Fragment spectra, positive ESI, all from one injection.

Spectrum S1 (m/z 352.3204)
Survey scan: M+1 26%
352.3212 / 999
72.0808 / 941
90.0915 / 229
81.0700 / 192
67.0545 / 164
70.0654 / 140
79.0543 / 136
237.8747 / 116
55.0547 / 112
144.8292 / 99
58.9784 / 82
[M+H]+ of C22H41NO2; a weak lead is 2-(dimethylamino)ethyl (9Z,12Z)-octadeca-9,12-dienoate, CCCCCC=CCC=CCCCCCCCC(=O)OCCN(C)C or something close to it. Likely class: Fatty Acyls. Estimated probability 0.54. Eluted at 0.6 min. Energy setting: 53.
Candidates for C22H41NO2 [M+H]+, with the chance of each: 2-(dimethylamino)ethyl (9Z,12Z)-octadeca-9,12-dienoate, CCCCCC=CCC=CCCCCCCCC(=O)OCCN(C)C: 0.54; N-(1-hydroxybutan-2-yl)octadeca-9,12-dienamide, CCCCCC=CCC=CCCCCCCCC(=O)NC(CC)CO: 0.05; not listed: 0.41
Peak assignments: 352.3212 = C22H42NO2+ precursor; 90.0915 = C4H12NO+; 81.0700 = C6H9+; 79.0543 = C6H7+; 72.0808 = C4H10N+; 70.0654 = C4H8N+; 67.0545 = C5H7+; 55.0547 = C4H7+

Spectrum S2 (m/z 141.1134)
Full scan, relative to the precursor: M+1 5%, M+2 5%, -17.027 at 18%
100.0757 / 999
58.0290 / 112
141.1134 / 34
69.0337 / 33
Best ion formula, uncertain: C6H13N4+. A better scan would help confirm this. Eluted at 0.6 min. Energy setting: 53.

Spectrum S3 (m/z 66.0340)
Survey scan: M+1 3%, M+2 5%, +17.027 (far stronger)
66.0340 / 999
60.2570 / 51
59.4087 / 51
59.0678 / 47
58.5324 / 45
Composition C4H4N+; not identified further. May be an in-source fragment. Eluted at 0.7 min. Energy setting: 53.

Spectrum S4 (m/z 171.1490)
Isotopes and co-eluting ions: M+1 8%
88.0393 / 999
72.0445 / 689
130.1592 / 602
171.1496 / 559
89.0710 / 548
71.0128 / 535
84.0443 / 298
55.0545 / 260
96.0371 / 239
C9H19N2O+; most likely C9H18N2O as [M+H]+. No structure assigned. Some main peaks are unassigned, so the spectrum may be mixed. Eluted at 0.7 min. Energy setting: 53.

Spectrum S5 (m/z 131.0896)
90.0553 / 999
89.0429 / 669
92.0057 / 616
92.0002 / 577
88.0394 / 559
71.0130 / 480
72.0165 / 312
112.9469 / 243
Composition C6H12NO2+; not identified further. What was isolated is the M+1 isotope of that ion. The spectrum may be mixed. Eluted at 0.7 min. Energy setting: 53.

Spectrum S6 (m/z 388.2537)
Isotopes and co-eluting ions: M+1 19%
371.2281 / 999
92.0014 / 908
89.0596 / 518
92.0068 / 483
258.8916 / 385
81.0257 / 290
Best ion formula, uncertain: C16H38NO9+. A better scan would help confirm this. Some main peaks are unassigned, so the spectrum may be mixed. Eluted at 0.7 min. Energy setting: 53.

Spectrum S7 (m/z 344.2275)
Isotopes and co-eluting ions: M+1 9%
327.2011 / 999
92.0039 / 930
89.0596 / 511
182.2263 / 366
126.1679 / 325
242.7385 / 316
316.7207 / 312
Composition C14H34NO8+; not identified further. A better scan would help confirm this. Some main peaks are unassigned, so the spectrum may be mixed. Eluted at 0.7 min. Energy setting: 53.

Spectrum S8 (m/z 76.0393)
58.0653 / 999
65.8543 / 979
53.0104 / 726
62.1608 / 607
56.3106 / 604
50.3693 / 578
Best ion formula, uncertain: C2H6NO2+. A better scan would help confirm this. Some main peaks are unassigned, so the spectrum may be mixed. Eluted at 0.7 min. Energy setting: 53.

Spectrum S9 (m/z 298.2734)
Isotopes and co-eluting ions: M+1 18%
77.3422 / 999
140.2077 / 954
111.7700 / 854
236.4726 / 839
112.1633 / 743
Best ion formula, uncertain: C18H36NO2+. A better scan would help confirm this. Some main peaks are unassigned, so the spectrum may be mixed. Eluted at 0.7 min. Energy setting: 53.

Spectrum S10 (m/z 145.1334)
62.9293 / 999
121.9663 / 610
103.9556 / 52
Composition C7H17N2O+; not identified further. Another ion of the same compound would help confirm this. Some main peaks are unassigned, so the spectrum may be mixed. The spectrum may be mixed. Eluted at 0.7 min. Energy setting: 53.

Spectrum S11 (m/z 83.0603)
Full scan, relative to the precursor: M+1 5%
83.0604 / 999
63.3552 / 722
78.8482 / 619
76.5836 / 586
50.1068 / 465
Composition C4H7N2+; not identified further. A better scan would help confirm this. Some main peaks are unassigned, so the spectrum may be mixed. Eluted at 0.8 min. Energy setting: 53.

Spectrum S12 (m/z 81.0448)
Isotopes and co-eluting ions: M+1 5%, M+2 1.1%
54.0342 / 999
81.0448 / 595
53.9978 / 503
C4H5N2+; most likely C4H4N2 as [M+H]+. No structure assigned. Estimated probability 0.88. Eluted at 0.8 min. Energy setting: 53.
Candidates for C4H4N2 [M+H]+, with the chance of each: Pyrimidine, c1cncnc1: 0.29; Pyridazine, c1ccnnc1: 0.07; Pyrazine, c1cnccn1: 0.07; not listed: 0.57
Peak assignments: 81.0448 = C4H5N2+ precursor; 54.0342 = C3H4N+ (loss of HCN)

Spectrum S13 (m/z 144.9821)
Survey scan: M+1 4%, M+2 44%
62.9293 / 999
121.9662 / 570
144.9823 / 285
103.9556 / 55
Likely inorganic or metal-containing ion. Estimated probability 0.80. Eluted at 0.8 min. Energy setting: 53.

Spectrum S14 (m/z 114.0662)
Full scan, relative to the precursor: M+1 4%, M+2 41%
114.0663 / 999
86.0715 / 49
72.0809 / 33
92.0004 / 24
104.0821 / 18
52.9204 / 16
C4H8N3O+; most likely C4H7N3O as [M+H]+. No structure assigned. Eluted at 0.8 min. Energy setting: 53.

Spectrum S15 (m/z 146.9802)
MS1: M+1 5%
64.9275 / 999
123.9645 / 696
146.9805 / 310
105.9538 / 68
Likely inorganic or metal-containing ion. Estimated probability 0.80. Eluted at 0.8 min. Energy setting: 53.

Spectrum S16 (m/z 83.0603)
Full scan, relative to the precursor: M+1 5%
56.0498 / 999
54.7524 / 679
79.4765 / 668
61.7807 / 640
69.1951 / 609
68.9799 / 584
Composition C4H7N2+; not identified further. A better scan would help confirm this. Some main peaks are unassigned, so the spectrum may be mixed. Eluted at 0.8 min. Energy setting: 53.

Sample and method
Instrument: Thermo Q Exactive Orbitrap
Study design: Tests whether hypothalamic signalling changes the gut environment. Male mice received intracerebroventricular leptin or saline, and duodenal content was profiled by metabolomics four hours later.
This injection: run type: pooled QC; material: Duodenum; treatment group: Quality Control; sample source: Quality Control; chromatography: HILIC; Merck SeQuant ZIC-HILIC (150 x 2.1 mm, 5 µm)
Dataset: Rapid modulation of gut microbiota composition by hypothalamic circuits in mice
